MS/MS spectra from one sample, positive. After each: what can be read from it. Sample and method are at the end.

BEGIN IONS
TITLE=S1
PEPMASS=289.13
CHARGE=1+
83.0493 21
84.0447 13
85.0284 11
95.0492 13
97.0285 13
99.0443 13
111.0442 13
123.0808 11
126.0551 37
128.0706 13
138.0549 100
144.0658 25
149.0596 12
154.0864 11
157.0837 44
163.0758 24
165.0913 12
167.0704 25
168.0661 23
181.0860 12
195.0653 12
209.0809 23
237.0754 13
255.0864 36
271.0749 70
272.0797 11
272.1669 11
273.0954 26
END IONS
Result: Fragments with one fitting formula: 144.0658 C6H10NO3+, 85.0284 C4H5O2+, 84.0447 C4H6NO+. Formula: undetermined. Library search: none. Elutes at 2.0 min.

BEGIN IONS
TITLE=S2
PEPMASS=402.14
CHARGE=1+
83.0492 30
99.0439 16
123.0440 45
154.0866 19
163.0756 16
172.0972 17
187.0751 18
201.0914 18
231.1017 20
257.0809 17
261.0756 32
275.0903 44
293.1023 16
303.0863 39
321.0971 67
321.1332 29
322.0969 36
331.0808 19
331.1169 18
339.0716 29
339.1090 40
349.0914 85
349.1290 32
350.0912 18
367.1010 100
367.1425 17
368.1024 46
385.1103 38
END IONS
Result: Formula: undetermined. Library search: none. Elutes at 2.0 min.

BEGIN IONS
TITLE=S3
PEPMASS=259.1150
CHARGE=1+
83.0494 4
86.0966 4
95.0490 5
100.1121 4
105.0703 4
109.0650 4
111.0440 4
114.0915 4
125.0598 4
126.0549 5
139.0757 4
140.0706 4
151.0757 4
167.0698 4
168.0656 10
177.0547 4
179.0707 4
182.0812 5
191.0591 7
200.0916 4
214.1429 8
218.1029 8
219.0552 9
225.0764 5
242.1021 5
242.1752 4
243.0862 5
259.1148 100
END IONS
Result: Fragments with one fitting formula: 105.0703 C8H9+, 100.1121 C6H14N+, 86.0966 C5H12N+. Formula: undetermined. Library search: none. Elutes at 2.0 min.

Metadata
Source given for the study: environmental samples
MS platform: Q Exactive
Preparation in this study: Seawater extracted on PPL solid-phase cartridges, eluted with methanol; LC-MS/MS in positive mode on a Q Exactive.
Material: seawater dissolved organic matter
Extract: PPL solid-phase extraction
Method: positive mode
Data set: Marine DOM Hawaii K-Bay Survey
Keywords: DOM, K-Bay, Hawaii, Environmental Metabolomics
